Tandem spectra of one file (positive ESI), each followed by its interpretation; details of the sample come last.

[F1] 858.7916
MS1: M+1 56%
67.0551 621 C5H7+
69.0708 618 C5H9+
71.0864 999 C5H11+
79.0551 342 C6H7+
81.0707 623 C6H9+
83.0864 420 C6H11+
85.1020 564 C6H13+
91.0549 208 C7H7+
93.0706 340 C7H9+
95.0863 545 C7H11+
97.1019 240 C7H13+
105.0705 143 C8H9+
107.0862 177 C8H11+
109.1018 199 C8H13+
111.1174 93 C8H15+
119.0864 74 C9H11+
121.1015 272 C9H13+
123.1173 90 C9H15+
135.1171 181 C10H15+
535.5099 507
537.5251 487
561.5254 145
563.5399 143
575.5048 826
585.5266 192 C39H69O3+
587.5405 359
599.5040 121
601.5220 231 C39H69O4+
Annotation: Ion formula probably C55H104NO5+. tR 660 s. Energy setting: 40.

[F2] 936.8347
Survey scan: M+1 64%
67.0551 204 C5H7+
69.0708 449 C5H9+
71.0864 204 C5H11+
79.0550 91 C6H7+
81.0707 209 C6H9+
83.0863 326 C6H11+
85.1020 184 C6H13+
88.1127 52
91.0550 119 C7H7+
93.0707 92 C7H9+
95.0862 177 C7H11+
97.1019 250 C7H13+
102.1284 999
103.1317 219
105.0705 73 C8H9+
107.0859 48 C8H11+
109.1018 83 C8H13+
111.1174 94 C8H15+
117.0702 46 C9H9+
119.0861 46 C9H11+
121.1014 54 C9H13+
131.0860 51 C10H11+
133.1015 43 C10H13+
135.1172 40 C10H15+
313.2517 50
589.5564 447
637.5553 209
651.5359 116
Annotation: Ion formula probably C61H110NO5+. (p = 0.59). tR 660 s. Energy setting: 40.

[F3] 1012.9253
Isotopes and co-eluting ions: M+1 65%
85.1020 75 C6H13+
102.1284 999
Annotation: Ion formula probably C65H122NO6+. (p = 0.88). tR 661 s. Energy setting: 40.

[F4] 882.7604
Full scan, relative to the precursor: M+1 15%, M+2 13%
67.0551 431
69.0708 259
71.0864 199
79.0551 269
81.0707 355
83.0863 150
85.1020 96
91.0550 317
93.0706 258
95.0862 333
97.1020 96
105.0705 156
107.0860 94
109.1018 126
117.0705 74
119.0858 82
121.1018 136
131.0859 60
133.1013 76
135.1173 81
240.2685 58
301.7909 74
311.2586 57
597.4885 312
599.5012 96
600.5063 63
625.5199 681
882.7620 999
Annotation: Ion formula probably C55H102NaO6+. tR 661 s. Energy setting: 40.

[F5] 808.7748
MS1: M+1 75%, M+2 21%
57.0344 222 C3H5O+
57.0708 888 C4H9+
67.0551 151 C5H7+
69.0707 743 C5H9+
71.0864 568 C5H11+
81.0707 210 C6H9+
83.0863 534 C6H11+
85.1020 304 C6H13+
95.0862 228 C7H11+
97.1018 381 C7H13+
109.1018 121 C8H13+
111.1173 136 C8H15+
123.1171 43 C9H15+
307.2997 46
509.4941 149
523.4736 222
535.5096 999
537.5262 136 C35H69O3+
549.4879 97
550.4922 53
551.4978 49
563.5408 647
Annotation: The ion is C51H102NO5+. (p = 0.99). tR 662 s. Energy setting: 40.

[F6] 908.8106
67.0551 682 C5H7+
69.0708 412 C5H9+
71.0864 229 C5H11+
74.0973 185
79.0551 464 C6H7+
81.0707 595 C6H9+
83.0864 252 C6H11+
85.1020 124 C6H13+
88.1129 242
91.0550 479 C7H7+
93.0706 378 C7H9+
95.0863 541 C7H11+
97.1018 180 C7H13+
105.0704 220 C8H9+
107.0860 152 C8H11+
109.1018 199 C8H13+
117.0701 98 C9H9+
119.0862 136 C9H11+
121.1016 190 C9H13+
131.0857 95 C10H11+
133.1012 99 C10H13+
135.1171 112 C10H15+
339.2902 95
563.5408 105
623.5044 285
625.5200 416
626.5205 120
651.5358 999
Annotation: Ion formula probably C59H106NO5+. This scan alone may not settle the call. (p = 0.86) The spectrum may be mixed. tR 662 s. Energy setting: 40.

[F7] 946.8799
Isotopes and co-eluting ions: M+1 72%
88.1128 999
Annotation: Ion formula probably C60H116NO6+. (p = 0.76). tR 662 s. Energy setting: 40.

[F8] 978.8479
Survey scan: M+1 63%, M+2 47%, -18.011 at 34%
69.0707 460 C5H9+
71.0864 188 C5H11+
79.0550 656 C6H7+
81.0707 896 C6H9+
83.0863 352 C6H11+
91.0549 686 C7H7+
93.0706 648 C7H9+
95.0862 811 C7H11+
97.1019 271 C7H13+
105.0705 369 C8H9+
107.0861 298 C8H11+
109.1017 324 C8H13+
117.0703 182 C9H9+
119.0860 264 C9H11+
121.1016 339 C9H13+
131.0859 243 C10H11+
133.1015 228 C10H13+
135.1171 241 C10H15+
145.1016 172 C11H13+
605.5498 128
629.5510 218
631.5671 999
633.5824 272
651.5352 242
655.5677 293
657.5831 160
677.5522 144
679.5659 256
Annotation: The ion is C63H112NO6+. (p = 1.00). tR 663 s. Energy setting: 40.

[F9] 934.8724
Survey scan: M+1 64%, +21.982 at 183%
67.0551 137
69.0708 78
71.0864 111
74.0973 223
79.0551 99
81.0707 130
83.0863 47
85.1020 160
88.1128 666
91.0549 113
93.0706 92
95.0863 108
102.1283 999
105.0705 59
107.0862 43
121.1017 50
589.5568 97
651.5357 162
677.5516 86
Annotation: Ion formula probably C59H114NO6+. The selected precursor is its M+2 isotope peak. (p = 0.73). tR 663 s. Energy setting: 40.

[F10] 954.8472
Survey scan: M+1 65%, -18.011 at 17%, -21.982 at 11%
67.0551 808 C5H7+
69.0707 568 C5H9+
71.0864 84 C5H11+
79.0550 418 C6H7+
81.0707 846 C6H9+
83.0863 350 C6H11+
88.1128 153
91.0549 248 C7H7+
93.0706 486 C7H9+
95.0862 699 C7H11+
97.1018 204 C7H13+
105.0704 126 C8H9+
107.0860 251 C8H11+
109.1017 291 C8H13+
121.1016 334 C9H13+
123.1171 91 C9H15+
135.1171 210 C10H15+
317.2839 88
339.2895 102
575.5043 224
601.5195 126
603.5357 529
627.5364 104
629.5514 318
631.5663 86
655.5666 999
657.5835 190
683.5985 284
Annotation: The ion is C61H112NO6+. (p = 1.00). tR 663 s. Energy setting: 40.

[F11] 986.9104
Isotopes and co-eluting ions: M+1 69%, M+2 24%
85.1019 89 C6H13+
102.1283 999
Annotation: Ion formula probably C63H120NO6+. (p = 0.88). tR 663 s. Energy setting: 40.

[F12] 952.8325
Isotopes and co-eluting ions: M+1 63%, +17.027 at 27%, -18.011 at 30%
67.0551 537 C5H7+
69.0707 276 C5H9+
71.0864 232 C5H11+
79.0550 395 C6H7+
81.0707 514 C6H9+
83.0863 206 C6H11+
85.1019 112 C6H13+
91.0549 383 C7H7+
93.0706 408 C7H9+
95.0862 496 C7H11+
97.1017 141 C7H13+
105.0704 212 C8H9+
107.0860 191 C8H11+
109.1017 192 C8H13+
117.0704 114 C9H9+
119.0859 135 C9H11+
121.1016 220 C9H13+
131.0859 157 C10H11+
133.1015 106 C10H13+
135.1171 126 C10H15+
271.2422 103
313.2502 116
341.3056 165
603.5371 122 C39H71O4+
605.5513 999
629.5515 272
651.5344 230
653.5502 227
Annotation: The ion is C61H110NO6+. (p = 1.00). tR 663 s. Energy setting: 40.

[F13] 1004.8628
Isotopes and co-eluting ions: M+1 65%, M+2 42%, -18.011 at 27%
71.0863 169 C5H11+
79.0551 687 C6H7+
81.0707 880 C6H9+
83.0863 334 C6H11+
91.0550 774 C7H7+
93.0706 550 C7H9+
95.0862 745 C7H11+
97.1018 203 C7H13+
105.0704 340 C8H9+
107.0861 280 C8H11+
109.1017 304 C8H13+
117.0703 206 C9H9+
119.0859 271 C9H11+
121.1016 358 C9H13+
123.1172 135 C9H15+
129.0701 133 C10H9+
131.0858 300 C10H11+
133.1014 152 C10H13+
135.1172 252 C10H15+
145.1015 183 C11H13+
159.1171 121 C12H15+
631.5716 119 C41H75O4+
655.5632 121
657.5845 265 C43H77O4+
659.5981 999
681.5831 250
705.5813 223
733.6180 123 C49H81O4+
Annotation: The ion is C65H114NO6+. (p = 0.98). tR 664 s. Energy setting: 40.

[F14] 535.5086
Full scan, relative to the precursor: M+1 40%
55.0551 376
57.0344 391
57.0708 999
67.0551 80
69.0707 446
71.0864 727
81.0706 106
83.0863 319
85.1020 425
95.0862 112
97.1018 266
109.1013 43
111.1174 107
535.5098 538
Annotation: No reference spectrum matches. No confident formula. Low-mass fragments fit 111.1174 C8H15+, 97.1018 C7H13+, 95.0862 C7H11+, 85.1020 C6H13+, 83.0863 C6H11+, 81.0706 C6H9+, 71.0864 C5H11+, 69.0707 C5H9+, 67.0551 C5H7+. tR 664 s. Energy setting: 40.

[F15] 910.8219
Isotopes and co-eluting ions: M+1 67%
67.0551 358 C5H7+
69.0708 323 C5H9+
71.0864 999 C5H11+
79.0551 217 C6H7+
81.0707 318 C6H9+
83.0864 229 C6H11+
85.1020 618 C6H13+
91.0550 308 C7H7+
93.0707 227 C7H9+
95.0862 266 C7H11+
97.1018 162 C7H13+
105.0706 151 C8H9+
107.0861 92 C8H11+
109.1017 106 C8H13+
117.0705 118 C9H9+
119.0860 131 C9H11+
121.1014 126 C9H13+
131.0858 144 C10H11+
145.1015 87 C11H13+
535.5110 78 C35H67O3+
537.5251 322
563.5409 672
589.5557 102
611.5405 251
627.5392 77 C41H71O4+
637.5572 104
639.5720 90
651.5363 184
Annotation: Ion formula probably C59H108NO5+. (p = 0.52). tR 664 s. Energy setting: 40.

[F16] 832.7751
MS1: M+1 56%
67.0551 358 C5H7+
69.0708 340 C5H9+
71.0864 109 C5H11+
79.0551 168 C6H7+
81.0707 413 C6H9+
83.0863 247 C6H11+
85.1020 58 C6H13+
93.0706 205 C7H9+
95.0862 291 C7H11+
97.1019 127 C7H13+
107.0861 79 C8H11+
109.1017 111 C8H13+
111.0811 84 C7H11O+
121.1017 192 C9H13+
123.1174 42 C9H15+
135.1171 141 C10H15+
149.1329 52 C11H17+
240.2689 128
301.7869 43
339.2905 109 C21H39O3+
547.4727 117
549.4879 192
575.5045 999
Annotation: The ion is C53H102NO5+. (p = 0.92). tR 664 s. Energy setting: 40.

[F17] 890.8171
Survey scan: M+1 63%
67.0551 350 C5H7+
69.0708 340 C5H9+
71.0864 157 C5H11+
74.0973 103
79.0551 113 C6H7+
81.0707 385 C6H9+
83.0864 274 C6H11+
85.1021 78 C6H13+
93.0707 122 C7H9+
95.0863 416 C7H11+
97.1019 163 C7H13+
107.0862 61 C8H11+
109.1018 185 C8H13+
121.1017 118 C9H13+
123.1176 55 C9H15+
135.1172 90 C10H15+
265.2529 51
563.5042 66
575.5024 44
577.5206 265
591.5360 999
603.5359 401
617.5515 222
619.5655 70
Annotation: The ion is C56H108NO6+. (p = 1.00). tR 664 s. Energy setting: 40.

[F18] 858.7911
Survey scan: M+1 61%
67.0551 744 C5H7+
69.0708 491 C5H9+
71.0864 595 C5H11+
79.0551 342 C6H7+
81.0707 797 C6H9+
83.0863 317 C6H11+
85.1020 358 C6H13+
91.0550 200 C7H7+
93.0706 361 C7H9+
95.0863 610 C7H11+
97.1019 191 C7H13+
105.0706 112 C8H9+
107.0862 158 C8H11+
109.1017 221 C8H13+
111.0808 86 C7H11O+
119.0859 97 C9H11+
121.1016 277 C9H13+
123.1172 71 C9H15+
133.1013 72 C10H13+
135.1171 147 C10H15+
240.2688 101
339.2900 77
535.5090 113
537.5249 330
573.4914 142 C37H65O4+
575.5039 718
585.5223 105
601.5197 999
Annotation: Ion formula probably C55H104NO5+. This scan alone may not settle the call. (p = 0.77). tR 664 s. Energy setting: 40.

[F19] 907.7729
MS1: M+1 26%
67.0551 129 C5H7+
69.0708 103 C5H9+
71.0864 49 C5H11+
74.0974 74
79.0551 44 C6H7+
81.0707 122 C6H9+
83.0864 74 C6H11+
85.1021 35 C6H13+
88.1129 202
89.1161 44
91.0551 19 C7H7+
93.0706 58 C7H9+
95.0863 128 C7H11+
97.1018 50 C7H13+
100.8596 33
107.0865 27 C8H11+
109.1018 45 C8H13+
121.1016 47 C9H13+
135.1169 40 C10H15+
301.7721 19
597.4884 17 C37H66NaO4+
599.5018 23
603.5380 20
606.5500 17
607.5496 23 C42H71O2+
625.5169 82
651.5338 24
907.7745 999 C57H104NaO6+ precursor
Annotation: The ion is C57H104NaO6+. Class: Glycerolipids. (p = 0.92). tR 664 s. Energy setting: 40.

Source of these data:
Species: Homo sapiens; Rickettsia parkeri
MS platform: Thermo Q Exactive HF hybrid Orbitrap
Sample metadata: time: 4 days; strain: A549; treatment: Rickettsia parkeri infection; material: A549 cells
Study: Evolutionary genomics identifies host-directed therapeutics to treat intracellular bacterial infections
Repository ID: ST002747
